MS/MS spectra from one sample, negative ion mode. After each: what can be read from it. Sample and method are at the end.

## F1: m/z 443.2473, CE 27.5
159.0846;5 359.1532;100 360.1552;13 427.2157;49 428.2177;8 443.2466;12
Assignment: Tentative formulas, best first: C23H39O6S-, score 0.84. If right, neutral C23H40O6S, [M-H]-. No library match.

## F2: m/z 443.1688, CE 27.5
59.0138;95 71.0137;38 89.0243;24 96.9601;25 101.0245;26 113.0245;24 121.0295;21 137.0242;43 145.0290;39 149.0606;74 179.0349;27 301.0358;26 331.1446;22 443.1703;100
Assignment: By mass alone: 113.0245 C5H5O3-, 101.0245 C4H5O3-, 89.0243 C3H5O3-, 71.0137 C3H3O2-, 59.0138 C2H3O2-. Often a marker: 113.0245 (hexuronic acid or hexose fragment), 89.0243 (lactate); isomers are possible. No confident formula. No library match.

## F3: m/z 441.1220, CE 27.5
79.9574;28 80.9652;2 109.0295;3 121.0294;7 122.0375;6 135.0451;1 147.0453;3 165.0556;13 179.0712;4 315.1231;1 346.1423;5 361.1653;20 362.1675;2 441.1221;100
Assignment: Losses from the precursor: SO3 to 361.1653. Ion C20H25O9S-, likely [M-H]- of C20H26O9S; structure open.
Chance of each structure for C20H26O9S [M-H]-: COc1cc(CC(CO)C(CO)Cc2ccc(OS(=O)(=O)O)c(OC)c2)ccc1O (in silico), p=13%; other, p=87%

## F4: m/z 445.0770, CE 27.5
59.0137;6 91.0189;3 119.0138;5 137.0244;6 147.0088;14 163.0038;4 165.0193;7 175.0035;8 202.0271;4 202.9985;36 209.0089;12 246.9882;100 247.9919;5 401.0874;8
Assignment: Ion C21H17O11-, likely [M-H]- of C21H18O11; structure open.

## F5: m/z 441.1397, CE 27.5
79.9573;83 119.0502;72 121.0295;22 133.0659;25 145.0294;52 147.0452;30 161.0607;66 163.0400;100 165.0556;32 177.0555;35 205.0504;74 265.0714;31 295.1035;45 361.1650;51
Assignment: No confident formula. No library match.

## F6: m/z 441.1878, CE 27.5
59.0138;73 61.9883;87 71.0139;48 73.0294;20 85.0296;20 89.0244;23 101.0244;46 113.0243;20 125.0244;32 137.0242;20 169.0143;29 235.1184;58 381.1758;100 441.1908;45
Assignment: By mass alone: 125.0244 C6H5O3-, 113.0243 C5H5O3-, 101.0244 C4H5O3-, 89.0244 C3H5O3-, 85.0296 C4H5O2-, 73.0294 C3H5O2-, 71.0139 C3H3O2-, 59.0138 C2H3O2-. Often a marker: 113.0243 (hexuronic acid or hexose fragment), 89.0244 (lactate); isomers are possible. No confident formula. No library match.

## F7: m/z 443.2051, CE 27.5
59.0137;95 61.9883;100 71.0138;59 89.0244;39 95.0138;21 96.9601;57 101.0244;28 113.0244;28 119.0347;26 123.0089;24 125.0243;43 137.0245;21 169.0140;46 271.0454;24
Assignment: By mass alone: 113.0244 C5H5O3-, 101.0244 C4H5O3-, 95.0138 C5H3O2-, 89.0244 C3H5O3-, 71.0138 C3H3O2-, 59.0137 C2H3O2-. Often a marker: 113.0244 (hexuronic acid or hexose fragment), 89.0244 (lactate); isomers are possible. No confident formula. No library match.

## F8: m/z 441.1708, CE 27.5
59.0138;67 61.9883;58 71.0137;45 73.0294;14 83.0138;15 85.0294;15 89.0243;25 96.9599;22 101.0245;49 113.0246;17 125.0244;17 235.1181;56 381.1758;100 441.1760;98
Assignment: By mass alone: 125.0244 C6H5O3-, 113.0246 C5H5O3-, 101.0245 C4H5O3-, 89.0243 C3H5O3-, 85.0294 C4H5O2-, 83.0138 C4H3O2-, 71.0137 C3H3O2-, 59.0138 C2H3O2-. Often a marker: 113.0246 (hexuronic acid or hexose fragment), 89.0243 (lactate); isomers are possible. No confident formula. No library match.

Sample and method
Study organism: Camellia sinensis
MS platform: Q Exactive
Study: Reference metabolome of Camellia sinensis, several tissues, redundant spectra removed
